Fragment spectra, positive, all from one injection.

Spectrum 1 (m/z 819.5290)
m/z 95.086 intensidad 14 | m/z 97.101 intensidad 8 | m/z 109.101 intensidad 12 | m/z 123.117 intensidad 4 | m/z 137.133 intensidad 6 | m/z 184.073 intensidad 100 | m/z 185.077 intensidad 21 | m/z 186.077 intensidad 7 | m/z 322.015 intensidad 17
Low-mass fragments fit 137.133 C10H17+, 109.101 C8H13+, 97.101 C7H13+, 95.086 C7H11+. No formula scored well. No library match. Retention 4026 s.

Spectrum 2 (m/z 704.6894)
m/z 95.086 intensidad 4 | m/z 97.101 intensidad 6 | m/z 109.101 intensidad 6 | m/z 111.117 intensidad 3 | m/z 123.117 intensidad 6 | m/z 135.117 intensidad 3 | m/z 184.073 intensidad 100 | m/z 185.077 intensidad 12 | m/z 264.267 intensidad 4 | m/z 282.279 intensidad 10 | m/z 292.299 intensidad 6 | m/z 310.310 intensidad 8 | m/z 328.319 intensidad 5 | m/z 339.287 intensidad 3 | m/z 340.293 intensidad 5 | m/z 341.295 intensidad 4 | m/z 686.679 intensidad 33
Mass differences fit H2O to 686.679. Low-mass fragments fit 123.117 C9H15+, 109.101 C8H13+, 97.101 C7H13+. No formula scored well. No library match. Retention 4034 s.

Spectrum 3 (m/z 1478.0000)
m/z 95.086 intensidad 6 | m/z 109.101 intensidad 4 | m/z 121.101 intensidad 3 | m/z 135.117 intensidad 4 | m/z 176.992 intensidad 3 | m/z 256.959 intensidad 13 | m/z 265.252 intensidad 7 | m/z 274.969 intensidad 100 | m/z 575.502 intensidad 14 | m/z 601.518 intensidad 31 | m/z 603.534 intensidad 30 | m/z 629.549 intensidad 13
Tentatively the lipid CL 72:5 (C81H148O17P2, [M+Na]+). Estimated probability 0.58. Retention 4029 s.
Peak formulas, by exact mass: 274.969 C3H10NaO9P2+; 256.959 C3H8NaO8P2+; 109.101 C8H13+; 95.086 C7H11+

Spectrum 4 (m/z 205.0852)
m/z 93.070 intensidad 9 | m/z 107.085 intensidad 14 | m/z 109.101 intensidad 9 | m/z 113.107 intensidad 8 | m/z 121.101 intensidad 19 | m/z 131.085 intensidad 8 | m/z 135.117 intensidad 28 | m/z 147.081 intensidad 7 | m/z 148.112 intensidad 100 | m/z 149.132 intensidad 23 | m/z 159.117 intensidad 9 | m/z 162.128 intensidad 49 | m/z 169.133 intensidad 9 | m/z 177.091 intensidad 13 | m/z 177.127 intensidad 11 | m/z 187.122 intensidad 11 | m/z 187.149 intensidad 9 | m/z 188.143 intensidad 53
Ion formula probably C12H13O3+. This scan alone may not settle the call. Retention 4051 s.

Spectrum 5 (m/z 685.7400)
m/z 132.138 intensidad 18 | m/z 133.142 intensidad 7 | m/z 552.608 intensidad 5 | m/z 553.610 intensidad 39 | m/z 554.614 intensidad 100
Likely inorganic or metal-containing ion. This scan alone may not settle the call. Estimated probability 0.72. Retention 4078 s.

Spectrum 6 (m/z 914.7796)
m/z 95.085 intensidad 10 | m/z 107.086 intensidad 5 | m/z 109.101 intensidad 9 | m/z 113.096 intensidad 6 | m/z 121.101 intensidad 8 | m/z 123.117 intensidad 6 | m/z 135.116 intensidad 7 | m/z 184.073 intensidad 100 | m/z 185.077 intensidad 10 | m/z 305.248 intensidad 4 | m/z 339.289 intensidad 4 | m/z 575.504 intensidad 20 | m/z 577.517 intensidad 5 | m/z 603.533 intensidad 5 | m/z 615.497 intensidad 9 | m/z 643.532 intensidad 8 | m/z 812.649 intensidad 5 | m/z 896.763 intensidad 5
Low-mass fragments fit 123.117 C9H15+, 121.101 C9H13+, 109.101 C8H13+, 95.085 C7H11+. No formula scored well. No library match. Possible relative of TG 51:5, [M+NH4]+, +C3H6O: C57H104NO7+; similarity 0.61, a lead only. Retention 4044 s.

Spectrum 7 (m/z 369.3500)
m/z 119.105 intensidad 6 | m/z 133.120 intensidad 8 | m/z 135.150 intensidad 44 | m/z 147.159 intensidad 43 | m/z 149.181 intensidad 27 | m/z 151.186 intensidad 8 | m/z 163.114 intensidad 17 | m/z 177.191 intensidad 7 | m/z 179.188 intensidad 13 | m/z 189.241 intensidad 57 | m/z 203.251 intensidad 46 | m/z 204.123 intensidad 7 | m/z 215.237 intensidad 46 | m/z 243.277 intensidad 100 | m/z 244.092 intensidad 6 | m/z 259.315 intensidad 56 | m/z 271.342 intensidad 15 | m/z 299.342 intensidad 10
The ion is C27H45+. This scan alone may not settle the call. Some main peaks are unassigned, so the spectrum may be mixed. Retention 4092 s.

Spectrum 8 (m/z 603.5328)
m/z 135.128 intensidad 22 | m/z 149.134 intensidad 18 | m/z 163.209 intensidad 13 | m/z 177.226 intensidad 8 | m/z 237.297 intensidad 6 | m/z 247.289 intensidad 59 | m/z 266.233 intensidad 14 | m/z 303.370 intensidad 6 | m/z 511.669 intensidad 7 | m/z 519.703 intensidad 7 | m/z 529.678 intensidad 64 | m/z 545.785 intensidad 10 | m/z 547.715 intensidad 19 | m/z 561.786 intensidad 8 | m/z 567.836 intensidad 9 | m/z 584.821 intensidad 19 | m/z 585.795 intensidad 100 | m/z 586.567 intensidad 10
Ion formula probably C39H71O4+. Retention 4012 s.

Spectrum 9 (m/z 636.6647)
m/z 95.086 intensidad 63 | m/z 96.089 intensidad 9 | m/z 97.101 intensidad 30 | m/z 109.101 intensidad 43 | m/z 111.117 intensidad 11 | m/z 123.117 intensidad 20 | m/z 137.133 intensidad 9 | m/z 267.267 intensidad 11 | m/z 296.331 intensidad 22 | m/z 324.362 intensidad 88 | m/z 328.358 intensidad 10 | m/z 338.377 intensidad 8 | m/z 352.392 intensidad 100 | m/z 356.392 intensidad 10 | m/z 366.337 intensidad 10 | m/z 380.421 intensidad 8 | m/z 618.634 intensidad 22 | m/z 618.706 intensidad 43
Likely formula C42H85NO2 ([M+H]+, ion C42H86NO2+). Estimated probability 0.84. Retention 4033 s.
Peak formulas, by exact mass: 352.392 C24H50N+; 338.377 C23H48N+; 328.358 C21H46NO+; 324.362 C22H46N+; 296.331 C20H42N+; 267.267 C18H35O+; 137.133 C10H17+; 123.117 C9H15+; 111.117 C8H15+; 109.101 C8H13+; 97.101 C7H13+; 95.086 C7H11+

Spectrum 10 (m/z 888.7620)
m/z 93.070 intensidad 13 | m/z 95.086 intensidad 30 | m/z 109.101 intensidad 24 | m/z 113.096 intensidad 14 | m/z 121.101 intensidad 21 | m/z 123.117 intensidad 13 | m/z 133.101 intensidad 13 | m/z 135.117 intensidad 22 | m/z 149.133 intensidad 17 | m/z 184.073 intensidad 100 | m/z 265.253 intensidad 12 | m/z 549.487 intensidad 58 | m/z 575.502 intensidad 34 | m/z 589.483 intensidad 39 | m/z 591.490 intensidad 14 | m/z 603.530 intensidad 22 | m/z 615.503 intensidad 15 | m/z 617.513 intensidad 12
Low-mass fragments fit 149.133 C11H17+, 135.117 C10H15+, 133.101 C10H13+, 123.117 C9H15+, 121.101 C9H13+, 109.101 C8H13+, 95.086 C7H11+, 93.070 C7H9+. No formula scored well. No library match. Retention 4027 s.

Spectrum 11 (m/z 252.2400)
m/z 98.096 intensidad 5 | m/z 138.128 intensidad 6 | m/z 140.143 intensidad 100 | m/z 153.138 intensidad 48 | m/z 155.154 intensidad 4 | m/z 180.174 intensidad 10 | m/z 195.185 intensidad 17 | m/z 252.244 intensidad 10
Likely formula C15H29N3 ([M+H]+, ion C15H30N3+). Estimated probability 0.76. Retention 3999 s.
Peak formulas, by exact mass: 252.244 C15H30N3+ (precursor); 195.185 C12H23N2+; 180.174 C12H22N+; 155.154 C9H19N2+; 153.138 C9H17N2+; 140.143 C9H18N+; 138.128 C9H16N+; 98.096 C6H12N+

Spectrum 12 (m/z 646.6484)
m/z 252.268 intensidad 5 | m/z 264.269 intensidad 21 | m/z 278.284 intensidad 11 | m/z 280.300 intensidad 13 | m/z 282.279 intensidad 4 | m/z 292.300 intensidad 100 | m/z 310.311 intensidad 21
Ion formula probably C43H84NO2+. Estimated probability 0.73. Retention 3999 s.
Peak formulas, by exact mass: 310.311 C20H40NO+; 292.300 C20H38N+; 280.300 C19H38N+; 278.284 C19H36N+; 264.269 C18H34N+; 252.268 C17H34N+

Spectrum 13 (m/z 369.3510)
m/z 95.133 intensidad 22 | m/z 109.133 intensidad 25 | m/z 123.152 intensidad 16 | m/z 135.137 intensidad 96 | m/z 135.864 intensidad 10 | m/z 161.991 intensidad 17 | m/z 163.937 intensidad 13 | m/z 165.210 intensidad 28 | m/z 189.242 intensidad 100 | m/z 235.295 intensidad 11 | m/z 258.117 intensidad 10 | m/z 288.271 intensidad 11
The ion is C27H45+. This scan alone may not settle the call. Some main peaks are unassigned, so the spectrum may be mixed. Retention 4016 s.

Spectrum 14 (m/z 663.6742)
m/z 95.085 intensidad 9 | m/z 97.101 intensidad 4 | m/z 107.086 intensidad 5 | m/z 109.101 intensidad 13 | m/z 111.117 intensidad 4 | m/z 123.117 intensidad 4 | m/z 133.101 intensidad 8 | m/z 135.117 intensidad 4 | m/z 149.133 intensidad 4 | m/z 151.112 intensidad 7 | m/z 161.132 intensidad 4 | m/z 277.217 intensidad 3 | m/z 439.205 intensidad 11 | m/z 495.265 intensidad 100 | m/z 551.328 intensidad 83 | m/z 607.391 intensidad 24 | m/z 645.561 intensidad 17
Low-mass fragments fit 133.101 C10H13+, 109.101 C8H13+, 95.085 C7H11+. No formula scored well. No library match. Retention 4023 s.

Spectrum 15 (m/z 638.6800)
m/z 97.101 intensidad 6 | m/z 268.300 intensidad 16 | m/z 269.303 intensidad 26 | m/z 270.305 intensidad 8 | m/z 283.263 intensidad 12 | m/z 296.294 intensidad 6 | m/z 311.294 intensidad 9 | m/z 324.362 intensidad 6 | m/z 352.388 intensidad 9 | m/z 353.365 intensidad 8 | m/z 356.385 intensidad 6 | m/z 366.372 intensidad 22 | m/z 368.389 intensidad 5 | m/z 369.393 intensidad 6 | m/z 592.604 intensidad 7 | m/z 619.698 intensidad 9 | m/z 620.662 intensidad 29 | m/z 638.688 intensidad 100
Low-mass fragments fit 97.101 C7H13+. No formula scored well. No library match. Retention 4039 s.

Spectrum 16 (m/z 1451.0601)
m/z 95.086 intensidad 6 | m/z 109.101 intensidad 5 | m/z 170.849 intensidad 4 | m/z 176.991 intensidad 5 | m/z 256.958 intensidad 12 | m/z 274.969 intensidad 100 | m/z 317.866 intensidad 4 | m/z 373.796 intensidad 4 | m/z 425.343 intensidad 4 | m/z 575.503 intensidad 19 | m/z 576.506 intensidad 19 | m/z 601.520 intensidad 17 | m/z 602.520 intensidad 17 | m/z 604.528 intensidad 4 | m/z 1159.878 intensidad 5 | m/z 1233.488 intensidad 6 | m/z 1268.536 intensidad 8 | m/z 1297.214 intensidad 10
Ion formula probably C79H154NO17P2+. Estimated probability 0.51. Retention 4050 s.
Peak formulas, by exact mass: 256.958 C4H4NO10P+•; 109.101 C8H13+; 95.086 C7H11+

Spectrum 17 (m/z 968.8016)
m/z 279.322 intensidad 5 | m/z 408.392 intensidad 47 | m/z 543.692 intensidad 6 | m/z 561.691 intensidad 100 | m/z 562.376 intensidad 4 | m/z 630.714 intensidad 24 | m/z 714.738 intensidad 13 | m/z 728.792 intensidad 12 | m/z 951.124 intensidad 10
Ion formula probably C57H111NO8P+. This scan alone may not settle the call. Retention 4047 s.

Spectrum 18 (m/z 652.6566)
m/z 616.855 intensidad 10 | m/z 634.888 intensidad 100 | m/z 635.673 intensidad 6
Ion formula probably C42H86NO3+. Another ion of the same compound would help confirm this. Some main peaks are unassigned, so the spectrum may be mixed. Retention 4019 s.

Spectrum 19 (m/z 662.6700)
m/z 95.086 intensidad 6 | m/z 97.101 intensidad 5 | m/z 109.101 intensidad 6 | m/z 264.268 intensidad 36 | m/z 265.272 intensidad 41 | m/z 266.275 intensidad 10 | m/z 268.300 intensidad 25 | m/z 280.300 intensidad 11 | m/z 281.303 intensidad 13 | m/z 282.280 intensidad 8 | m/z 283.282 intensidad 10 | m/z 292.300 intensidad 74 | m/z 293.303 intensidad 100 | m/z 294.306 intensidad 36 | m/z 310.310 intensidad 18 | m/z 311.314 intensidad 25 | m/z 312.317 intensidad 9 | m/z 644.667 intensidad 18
Ion formula probably C44H86NO2+. What was isolated is the M+2 isotope of that ion. Retention 4042 s.

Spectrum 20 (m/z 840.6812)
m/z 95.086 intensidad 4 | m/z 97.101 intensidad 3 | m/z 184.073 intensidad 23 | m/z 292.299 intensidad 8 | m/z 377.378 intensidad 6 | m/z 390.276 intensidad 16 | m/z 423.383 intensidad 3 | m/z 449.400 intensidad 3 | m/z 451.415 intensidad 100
Tentatively the lipid PE O-44:3 (C49H94NO7P, [M+H]+). Estimated probability 0.56. Retention 4029 s.
Peak formulas, by exact mass: 451.415 C29H55O3+; 377.378 C26H49O+; 292.299 C20H38N+; 184.073 C5H15NO4P+

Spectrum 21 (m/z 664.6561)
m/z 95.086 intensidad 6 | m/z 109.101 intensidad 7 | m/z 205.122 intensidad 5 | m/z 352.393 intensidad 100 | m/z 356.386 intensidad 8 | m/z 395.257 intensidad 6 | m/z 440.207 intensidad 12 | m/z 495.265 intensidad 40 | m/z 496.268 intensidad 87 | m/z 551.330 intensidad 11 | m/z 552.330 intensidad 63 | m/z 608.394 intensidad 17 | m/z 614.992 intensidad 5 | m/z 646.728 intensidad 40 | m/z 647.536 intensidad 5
Tentatively the lipid Cer 43:1;O2 (C43H85NO3, [M+H]+). Retention 4002 s.

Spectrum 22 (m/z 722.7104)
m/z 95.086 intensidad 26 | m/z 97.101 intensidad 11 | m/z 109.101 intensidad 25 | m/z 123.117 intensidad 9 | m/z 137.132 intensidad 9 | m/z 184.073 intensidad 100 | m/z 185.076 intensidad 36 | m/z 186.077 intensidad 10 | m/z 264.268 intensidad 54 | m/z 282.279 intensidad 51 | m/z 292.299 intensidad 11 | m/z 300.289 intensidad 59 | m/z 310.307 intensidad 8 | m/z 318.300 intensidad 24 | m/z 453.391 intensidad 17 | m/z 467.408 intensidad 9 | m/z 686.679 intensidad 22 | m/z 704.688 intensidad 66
Low-mass fragments fit 123.117 C9H15+, 109.101 C8H13+, 97.101 C7H13+, 95.086 C7H11+. No formula scored well. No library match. Retention 4006 s.

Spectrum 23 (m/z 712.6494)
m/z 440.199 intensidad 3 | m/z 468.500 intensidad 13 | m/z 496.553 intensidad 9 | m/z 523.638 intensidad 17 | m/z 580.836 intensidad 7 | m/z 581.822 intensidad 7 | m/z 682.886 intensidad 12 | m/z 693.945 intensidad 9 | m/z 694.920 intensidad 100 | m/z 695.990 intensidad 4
The ion is C43H86NO6+. This scan alone may not settle the call. Some main peaks are unassigned, so the spectrum may be mixed. Retention 4055 s.

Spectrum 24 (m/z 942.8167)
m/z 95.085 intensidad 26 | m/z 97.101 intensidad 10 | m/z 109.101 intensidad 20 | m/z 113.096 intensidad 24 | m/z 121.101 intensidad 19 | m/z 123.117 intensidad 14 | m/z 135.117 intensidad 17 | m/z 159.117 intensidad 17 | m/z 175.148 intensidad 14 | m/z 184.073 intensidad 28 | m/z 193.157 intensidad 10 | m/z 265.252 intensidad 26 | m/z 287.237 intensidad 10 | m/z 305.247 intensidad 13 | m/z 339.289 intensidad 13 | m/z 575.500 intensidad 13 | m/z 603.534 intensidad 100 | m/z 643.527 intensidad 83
Low-mass fragments fit 159.117 C12H15+, 135.117 C10H15+, 123.117 C9H15+, 121.101 C9H13+, 109.101 C8H13+, 97.101 C7H13+, 95.085 C7H11+. No formula scored well. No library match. Retention 4096 s.

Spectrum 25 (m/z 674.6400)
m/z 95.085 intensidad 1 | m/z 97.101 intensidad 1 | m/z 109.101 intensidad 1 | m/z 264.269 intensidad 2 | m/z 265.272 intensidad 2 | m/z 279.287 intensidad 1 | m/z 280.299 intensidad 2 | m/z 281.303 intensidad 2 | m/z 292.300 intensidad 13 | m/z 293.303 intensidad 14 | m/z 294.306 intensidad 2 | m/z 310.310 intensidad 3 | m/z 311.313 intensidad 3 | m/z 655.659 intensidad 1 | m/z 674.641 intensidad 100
The ion is C42H85NNaO3+. Another ion of the same compound would help confirm this. Retention 3995 s.

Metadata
Source: Homo sapiens
Mass spectrometer: LTQ Orbitrap Velos
Method: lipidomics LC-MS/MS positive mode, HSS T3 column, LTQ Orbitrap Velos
Treatment: mock infection
Material: primary human airway epithelial cells
Time: 48 h
Title: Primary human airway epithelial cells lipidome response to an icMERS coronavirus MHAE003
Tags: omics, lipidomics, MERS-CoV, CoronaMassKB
